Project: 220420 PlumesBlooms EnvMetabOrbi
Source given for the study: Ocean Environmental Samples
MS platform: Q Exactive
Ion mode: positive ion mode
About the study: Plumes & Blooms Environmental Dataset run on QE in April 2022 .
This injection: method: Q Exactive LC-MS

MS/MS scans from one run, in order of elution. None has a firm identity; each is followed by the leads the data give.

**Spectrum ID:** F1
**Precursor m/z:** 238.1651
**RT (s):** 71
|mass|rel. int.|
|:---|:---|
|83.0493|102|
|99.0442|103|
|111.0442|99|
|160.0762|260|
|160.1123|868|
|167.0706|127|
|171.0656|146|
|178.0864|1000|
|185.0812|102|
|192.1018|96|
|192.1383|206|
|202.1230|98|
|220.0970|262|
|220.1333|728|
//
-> The ion is C10H24NO5+. Another ion of the same compound would help confirm this.

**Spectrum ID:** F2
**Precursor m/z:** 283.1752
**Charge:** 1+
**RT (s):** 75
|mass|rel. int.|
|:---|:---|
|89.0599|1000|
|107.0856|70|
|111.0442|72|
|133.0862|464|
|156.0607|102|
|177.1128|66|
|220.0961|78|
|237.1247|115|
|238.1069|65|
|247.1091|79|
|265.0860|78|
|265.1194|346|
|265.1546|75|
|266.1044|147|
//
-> Low-mass fragments fit 133.0862 C6H13O3+, 89.0599 C4H9O2+. Commonly read as 133.0862 (polyethylene glycol unit), 89.0599 (polyethylene glycol unit), though other structures fit. No formula scored well. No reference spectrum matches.

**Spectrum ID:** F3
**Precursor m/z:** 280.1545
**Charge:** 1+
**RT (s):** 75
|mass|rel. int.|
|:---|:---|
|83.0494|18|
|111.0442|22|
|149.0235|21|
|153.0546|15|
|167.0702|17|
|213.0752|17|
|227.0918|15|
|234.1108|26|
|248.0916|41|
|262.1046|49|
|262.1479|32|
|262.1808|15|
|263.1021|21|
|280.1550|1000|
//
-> Tentative composition C15H22NO4+.
Peak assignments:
83.0494 C5H7O+
111.0442 C6H7O2+
149.0235 C8H5O3+
153.0546 C8H9O3+
167.0702 C9H11O3+
280.1550 C15H22NO4+ (precursor)

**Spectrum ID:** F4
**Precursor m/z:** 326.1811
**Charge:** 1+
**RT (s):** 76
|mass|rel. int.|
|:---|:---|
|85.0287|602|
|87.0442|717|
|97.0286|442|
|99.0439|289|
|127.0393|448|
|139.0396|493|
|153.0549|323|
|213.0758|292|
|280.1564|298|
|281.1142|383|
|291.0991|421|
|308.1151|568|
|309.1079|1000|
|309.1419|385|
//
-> Tentative composition C13H28NO8+. This spectrum alone may not be enough to confirm it.
Possible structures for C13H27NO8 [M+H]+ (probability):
NC(=O)OCCOCCOCCOCCOCCOCCO (35%)
something else (65%)
Peak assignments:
85.0287 C4H5O2+
87.0442 C4H7O2+
97.0286 C5H5O2+
99.0439 C5H7O2+
127.0393 C6H7O3+
139.0396 C7H7O3+
153.0549 C8H9O3+
213.0758 C10H13O5+

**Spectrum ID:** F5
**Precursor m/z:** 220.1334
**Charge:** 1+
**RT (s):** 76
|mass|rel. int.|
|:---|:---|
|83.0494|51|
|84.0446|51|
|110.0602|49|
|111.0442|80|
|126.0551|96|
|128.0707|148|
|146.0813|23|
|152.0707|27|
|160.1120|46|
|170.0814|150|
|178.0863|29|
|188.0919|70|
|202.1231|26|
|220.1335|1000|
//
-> Ion C13H18NO2+, likely [M+H]+ of C13H17NO2; structure open.
Peak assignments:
83.0494 C5H7O+
84.0446 C4H6NO+
110.0602 C6H8NO+
111.0442 C6H7O2+
126.0551 C6H8NO2+
128.0707 C6H10NO2+
152.0707 C8H10NO2+
160.1120 C11H14N+
178.0863 C10H12NO2+
202.1231 C13H16NO+
220.1335 C13H18NO2+ (precursor)

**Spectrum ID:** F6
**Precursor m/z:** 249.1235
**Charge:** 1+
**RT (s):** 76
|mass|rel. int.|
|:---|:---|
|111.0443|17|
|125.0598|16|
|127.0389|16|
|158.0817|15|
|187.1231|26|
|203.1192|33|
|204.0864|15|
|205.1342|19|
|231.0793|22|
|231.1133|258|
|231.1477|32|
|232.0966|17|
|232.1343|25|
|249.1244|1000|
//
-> Tentative composition C13H17N2O3+. This scan alone may not settle the call.
Peak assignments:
111.0443 C6H7O2+
125.0598 C7H9O2+
127.0389 C6H7O3+
158.0817 C7H12NO3+
187.1231 C12H15N2+
203.1192 C12H15N2O+
205.1342 C12H17N2O+
231.1133 C13H15N2O2+
232.0966 C13H14NO3+
249.1244 C13H17N2O3+ (precursor)

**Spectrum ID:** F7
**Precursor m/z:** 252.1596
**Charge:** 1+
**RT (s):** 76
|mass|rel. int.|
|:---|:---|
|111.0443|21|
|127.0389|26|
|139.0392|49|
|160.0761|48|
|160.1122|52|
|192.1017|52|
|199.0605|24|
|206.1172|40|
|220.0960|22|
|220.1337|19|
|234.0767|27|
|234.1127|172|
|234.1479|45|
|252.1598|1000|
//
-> Tentative composition C14H22NO3+. This scan alone may not settle the call.

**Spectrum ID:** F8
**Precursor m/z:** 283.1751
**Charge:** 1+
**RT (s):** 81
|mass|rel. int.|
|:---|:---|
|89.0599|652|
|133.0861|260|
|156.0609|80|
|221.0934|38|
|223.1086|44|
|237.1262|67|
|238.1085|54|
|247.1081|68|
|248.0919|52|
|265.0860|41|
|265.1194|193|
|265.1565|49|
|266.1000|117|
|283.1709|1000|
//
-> Low-mass fragments fit 133.0861 C6H13O3+, 89.0599 C4H9O2+. Commonly read as 133.0861 (polyethylene glycol unit), 89.0599 (polyethylene glycol unit), though other structures fit. No formula scored well. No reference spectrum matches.

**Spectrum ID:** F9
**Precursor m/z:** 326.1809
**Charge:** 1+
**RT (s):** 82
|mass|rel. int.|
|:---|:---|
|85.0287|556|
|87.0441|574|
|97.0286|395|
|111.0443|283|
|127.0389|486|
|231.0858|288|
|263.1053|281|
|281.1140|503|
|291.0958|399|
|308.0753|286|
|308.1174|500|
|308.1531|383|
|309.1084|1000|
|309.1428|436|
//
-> Tentative composition C13H28NO8+. This spectrum alone may not be enough to confirm it.

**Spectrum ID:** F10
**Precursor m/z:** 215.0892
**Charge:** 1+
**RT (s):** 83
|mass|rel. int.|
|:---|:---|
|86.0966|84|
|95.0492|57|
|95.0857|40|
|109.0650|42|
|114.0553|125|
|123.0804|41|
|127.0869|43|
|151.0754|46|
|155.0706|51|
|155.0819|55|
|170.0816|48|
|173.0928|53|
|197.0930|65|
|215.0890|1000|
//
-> Low-mass fragments fit 173.0928 C7H13N2O3+, 170.0816 C8H12NO3+, 155.0819 C7H11N2O2+. No formula scored well. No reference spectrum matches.

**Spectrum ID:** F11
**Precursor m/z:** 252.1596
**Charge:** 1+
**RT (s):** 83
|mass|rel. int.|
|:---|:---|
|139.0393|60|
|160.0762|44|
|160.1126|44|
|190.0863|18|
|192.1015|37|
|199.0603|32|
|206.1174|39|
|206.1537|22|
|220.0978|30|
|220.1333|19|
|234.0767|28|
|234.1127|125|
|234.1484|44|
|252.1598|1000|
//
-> Tentative composition C14H22NO3+. This scan alone may not settle the call.
Peak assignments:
139.0393 C7H7O3+
160.1126 C11H14N+
190.0863 C11H12NO2+
192.1015 C11H14NO2+
206.1174 C12H16NO2+
206.1537 C13H20NO+
220.1333 C13H18NO2+
234.1484 C14H20NO2+
252.1598 C14H22NO3+ (precursor)

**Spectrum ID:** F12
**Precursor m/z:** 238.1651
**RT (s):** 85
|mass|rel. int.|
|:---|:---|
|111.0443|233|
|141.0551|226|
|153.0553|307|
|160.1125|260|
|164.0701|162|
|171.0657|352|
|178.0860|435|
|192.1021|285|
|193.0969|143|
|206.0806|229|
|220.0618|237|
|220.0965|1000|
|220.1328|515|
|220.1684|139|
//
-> The ion is C10H24NO5+. Another ion of the same compound would help confirm this.

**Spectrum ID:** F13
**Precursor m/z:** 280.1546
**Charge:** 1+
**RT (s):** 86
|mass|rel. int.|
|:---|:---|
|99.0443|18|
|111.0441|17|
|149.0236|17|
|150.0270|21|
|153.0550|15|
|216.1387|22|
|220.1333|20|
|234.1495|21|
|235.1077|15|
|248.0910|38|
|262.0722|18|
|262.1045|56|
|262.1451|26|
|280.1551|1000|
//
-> Tentative composition C15H22NO4+.
Peak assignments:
99.0443 C5H7O2+
111.0441 C6H7O2+
149.0236 C8H5O3+
153.0550 C8H9O3+
216.1387 C14H18NO+
220.1333 C13H18NO2+
234.1495 C14H20NO2+
262.1451 C15H20NO3+
280.1551 C15H22NO4+ (precursor)

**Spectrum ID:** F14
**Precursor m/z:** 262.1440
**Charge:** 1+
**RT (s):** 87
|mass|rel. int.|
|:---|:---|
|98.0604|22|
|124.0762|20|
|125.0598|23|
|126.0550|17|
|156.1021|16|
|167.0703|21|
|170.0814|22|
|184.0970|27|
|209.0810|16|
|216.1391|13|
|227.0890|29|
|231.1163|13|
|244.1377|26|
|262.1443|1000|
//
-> The ion is C15H20NO3+.
Peak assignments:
98.0604 C5H8NO+
124.0762 C7H10NO+
125.0598 C7H9O2+
126.0550 C6H8NO2+
156.1021 C8H14NO2+
167.0703 C9H11O3+
170.0814 C8H12NO3+
184.0970 C9H14NO3+
216.1391 C14H18NO+
262.1443 C15H20NO3+ (precursor)

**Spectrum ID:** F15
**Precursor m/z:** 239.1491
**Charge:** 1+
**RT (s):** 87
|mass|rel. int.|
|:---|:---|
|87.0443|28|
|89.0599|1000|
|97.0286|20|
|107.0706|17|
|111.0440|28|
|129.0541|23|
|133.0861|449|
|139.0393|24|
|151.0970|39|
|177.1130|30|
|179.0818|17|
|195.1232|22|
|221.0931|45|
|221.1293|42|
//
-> [M+H]+ of C10H22O6, probably pentaethylene glycol, OCCOCCOCCOCCOCCO.
Possible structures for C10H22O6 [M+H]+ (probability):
pentaethylene glycol, OCCOCCOCCOCCOCCO (83%)
something else (17%)
Peak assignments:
89.0599 C4H9O2+
133.0861 C6H13O3+

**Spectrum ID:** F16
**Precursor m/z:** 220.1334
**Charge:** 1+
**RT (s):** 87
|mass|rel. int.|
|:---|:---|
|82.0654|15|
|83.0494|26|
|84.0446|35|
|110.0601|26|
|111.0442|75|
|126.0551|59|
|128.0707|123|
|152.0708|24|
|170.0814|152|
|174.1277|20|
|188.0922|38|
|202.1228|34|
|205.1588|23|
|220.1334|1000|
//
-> Ion C13H18NO2+, likely [M+H]+ of C13H17NO2; structure open.
Peak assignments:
82.0654 C5H8N+
83.0494 C5H7O+
84.0446 C4H6NO+
110.0601 C6H8NO+
111.0442 C6H7O2+
126.0551 C6H8NO2+
128.0707 C6H10NO2+
152.0708 C8H10NO2+
174.1277 C12H16N+
202.1228 C13H16NO+
220.1334 C13H18NO2+ (precursor)

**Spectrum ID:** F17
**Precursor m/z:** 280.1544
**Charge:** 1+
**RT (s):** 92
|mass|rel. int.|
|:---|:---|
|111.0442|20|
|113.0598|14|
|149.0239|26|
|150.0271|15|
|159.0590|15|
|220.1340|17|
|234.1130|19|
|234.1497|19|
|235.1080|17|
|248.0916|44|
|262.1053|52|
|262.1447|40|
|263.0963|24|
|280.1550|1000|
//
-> Tentative composition C15H22NO4+.
Peak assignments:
111.0442 C6H7O2+
113.0598 C6H9O2+
149.0239 C8H5O3+
220.1340 C13H18NO2+
234.1130 C13H16NO3+
234.1497 C14H20NO2+
262.1447 C15H20NO3+
280.1550 C15H22NO4+ (precursor)

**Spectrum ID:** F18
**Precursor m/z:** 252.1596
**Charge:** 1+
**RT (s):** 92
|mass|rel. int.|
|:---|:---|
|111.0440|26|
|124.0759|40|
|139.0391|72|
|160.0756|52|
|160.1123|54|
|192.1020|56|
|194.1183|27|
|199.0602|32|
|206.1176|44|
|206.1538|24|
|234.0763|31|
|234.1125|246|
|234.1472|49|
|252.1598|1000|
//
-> Tentative composition C14H22NO3+.

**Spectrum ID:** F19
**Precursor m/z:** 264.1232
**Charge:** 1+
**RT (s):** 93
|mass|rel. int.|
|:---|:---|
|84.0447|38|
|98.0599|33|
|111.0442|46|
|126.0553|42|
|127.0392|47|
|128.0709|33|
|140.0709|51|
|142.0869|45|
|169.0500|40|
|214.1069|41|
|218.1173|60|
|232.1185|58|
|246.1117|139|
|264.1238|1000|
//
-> The ion is C14H18NO4+.
Peak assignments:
84.0447 C4H6NO+
98.0599 C5H8NO+
111.0442 C6H7O2+
126.0553 C6H8NO2+
127.0392 C6H7O3+
128.0709 C6H10NO2+
140.0709 C7H10NO2+
142.0869 C7H12NO2+
169.0500 C8H9O4+
214.1069 C10H16NO4+
218.1173 C13H16NO2+
264.1238 C14H18NO4+ (precursor)

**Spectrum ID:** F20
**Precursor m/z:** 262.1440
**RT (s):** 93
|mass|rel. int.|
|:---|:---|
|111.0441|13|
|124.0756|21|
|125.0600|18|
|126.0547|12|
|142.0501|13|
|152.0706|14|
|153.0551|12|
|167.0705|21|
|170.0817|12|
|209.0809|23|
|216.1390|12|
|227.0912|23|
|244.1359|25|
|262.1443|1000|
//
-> Tentative composition C15H20NO3+.
Peak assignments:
111.0441 C6H7O2+
124.0756 C7H10NO+
125.0600 C7H9O2+
126.0547 C6H8NO2+
142.0501 C6H8NO3+
152.0706 C8H10NO2+
153.0551 C8H9O3+
167.0705 C9H11O3+
170.0817 C8H12NO3+
216.1390 C14H18NO+
262.1443 C15H20NO3+ (precursor)

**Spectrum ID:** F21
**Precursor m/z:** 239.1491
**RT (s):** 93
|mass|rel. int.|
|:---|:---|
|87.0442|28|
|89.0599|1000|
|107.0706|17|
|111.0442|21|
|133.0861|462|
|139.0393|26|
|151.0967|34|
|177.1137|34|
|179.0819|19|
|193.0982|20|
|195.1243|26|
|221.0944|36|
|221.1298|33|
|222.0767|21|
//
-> [M+H]+ of C10H22O6, probably pentaethylene glycol, OCCOCCOCCOCCOCCO. Class: Organooxygen compounds.
Possible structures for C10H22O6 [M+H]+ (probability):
pentaethylene glycol, OCCOCCOCCOCCOCCO (84%)
something else (16%)
Peak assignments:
89.0599 C4H9O2+
133.0861 C6H13O3+

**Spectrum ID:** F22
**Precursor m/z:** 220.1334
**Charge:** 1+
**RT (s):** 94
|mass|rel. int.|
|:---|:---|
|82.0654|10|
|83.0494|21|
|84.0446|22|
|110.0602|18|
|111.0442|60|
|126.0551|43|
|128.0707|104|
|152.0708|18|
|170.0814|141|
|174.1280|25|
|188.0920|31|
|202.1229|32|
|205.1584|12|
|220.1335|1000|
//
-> Ion C13H18NO2+, likely [M+H]+ of C13H17NO2; structure open.
Peak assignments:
82.0654 C5H8N+
83.0494 C5H7O+
84.0446 C4H6NO+
110.0602 C6H8NO+
111.0442 C6H7O2+
126.0551 C6H8NO2+
128.0707 C6H10NO2+
152.0708 C8H10NO2+
174.1280 C12H16N+
202.1229 C13H16NO+
220.1335 C13H18NO2+ (precursor)

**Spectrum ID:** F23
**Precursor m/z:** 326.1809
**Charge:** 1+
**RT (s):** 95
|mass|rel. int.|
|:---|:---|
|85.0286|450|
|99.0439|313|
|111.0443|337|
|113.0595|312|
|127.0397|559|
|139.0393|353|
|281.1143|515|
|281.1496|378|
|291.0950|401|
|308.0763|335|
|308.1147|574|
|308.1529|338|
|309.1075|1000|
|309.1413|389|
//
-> Low-mass fragments fit 127.0397 C6H7O3+, 113.0595 C6H9O2+, 111.0443 C6H7O2+, 99.0439 C5H7O2+, 85.0286 C4H5O2+. No formula scored well. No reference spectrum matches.

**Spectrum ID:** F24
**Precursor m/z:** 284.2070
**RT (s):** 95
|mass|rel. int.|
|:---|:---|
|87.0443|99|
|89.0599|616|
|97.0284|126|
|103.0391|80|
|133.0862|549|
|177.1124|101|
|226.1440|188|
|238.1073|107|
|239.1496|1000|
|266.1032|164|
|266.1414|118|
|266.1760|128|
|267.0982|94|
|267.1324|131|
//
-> Ion C12H30NO6+, likely [M+NH4]+ of C12H26O6; structure open.
Peak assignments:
87.0443 C4H7O2+
89.0599 C4H9O2+
97.0284 C5H5O2+
103.0391 C4H7O3+
133.0862 C6H13O3+
239.1496 C10H23O6+

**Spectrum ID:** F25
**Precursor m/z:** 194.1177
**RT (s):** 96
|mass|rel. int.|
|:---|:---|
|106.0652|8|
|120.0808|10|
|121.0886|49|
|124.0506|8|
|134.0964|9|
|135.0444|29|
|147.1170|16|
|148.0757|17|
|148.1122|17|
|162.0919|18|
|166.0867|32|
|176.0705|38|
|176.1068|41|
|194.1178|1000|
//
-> Ion C11H16NO2+, likely [M+H]+ of C11H15NO2; structure open.
Peak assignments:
106.0652 C7H8N+
120.0808 C8H10N+
121.0886 C8H11N+•
134.0964 C9H12N+
135.0444 C8H7O2+
148.0757 C9H10NO+
148.1122 C10H14N+
162.0919 C10H12NO+
166.0867 C9H12NO2+
176.1068 C11H14NO+
194.1178 C11H16NO2+ (precursor)

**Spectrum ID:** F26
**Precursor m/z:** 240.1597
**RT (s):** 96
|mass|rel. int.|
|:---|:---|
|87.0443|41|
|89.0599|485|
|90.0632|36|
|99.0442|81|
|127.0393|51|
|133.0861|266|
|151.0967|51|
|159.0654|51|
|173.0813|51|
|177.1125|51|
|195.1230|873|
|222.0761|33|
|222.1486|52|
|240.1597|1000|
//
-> Tentative composition C13H22NO3+. This spectrum alone may not be enough to confirm it.

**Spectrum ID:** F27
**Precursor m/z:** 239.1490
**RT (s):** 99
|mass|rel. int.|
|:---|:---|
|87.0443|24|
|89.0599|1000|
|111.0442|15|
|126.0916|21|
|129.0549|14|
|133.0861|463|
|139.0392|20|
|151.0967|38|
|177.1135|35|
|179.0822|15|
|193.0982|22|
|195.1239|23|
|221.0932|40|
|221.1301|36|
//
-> [M+H]+ of C10H22O6, probably pentaethylene glycol, OCCOCCOCCOCCOCCO. Class: Organooxygen compounds.
Possible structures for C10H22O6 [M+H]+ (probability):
pentaethylene glycol, OCCOCCOCCOCCOCCO (84%)
something else (16%)
Peak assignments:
89.0599 C4H9O2+
133.0861 C6H13O3+

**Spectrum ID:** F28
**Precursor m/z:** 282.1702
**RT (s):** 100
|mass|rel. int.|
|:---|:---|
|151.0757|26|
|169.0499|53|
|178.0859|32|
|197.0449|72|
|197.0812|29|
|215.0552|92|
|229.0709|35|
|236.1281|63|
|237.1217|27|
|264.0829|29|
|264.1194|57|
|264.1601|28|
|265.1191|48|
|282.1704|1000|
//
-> Tentative composition C15H24NO4+.
Peak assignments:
151.0757 C9H11O2+
169.0499 C8H9O4+
178.0859 C10H12NO2+
197.0812 C10H13O4+
236.1281 C13H18NO3+
264.1601 C15H22NO3+
282.1704 C15H24NO4+ (precursor)

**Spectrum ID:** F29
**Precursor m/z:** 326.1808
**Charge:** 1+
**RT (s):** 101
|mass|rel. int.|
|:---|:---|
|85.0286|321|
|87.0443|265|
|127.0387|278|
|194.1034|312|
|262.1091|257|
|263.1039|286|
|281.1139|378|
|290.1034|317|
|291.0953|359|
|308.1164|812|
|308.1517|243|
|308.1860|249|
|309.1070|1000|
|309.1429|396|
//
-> Tentative composition C13H28NO8+. This spectrum alone may not be enough to confirm it.
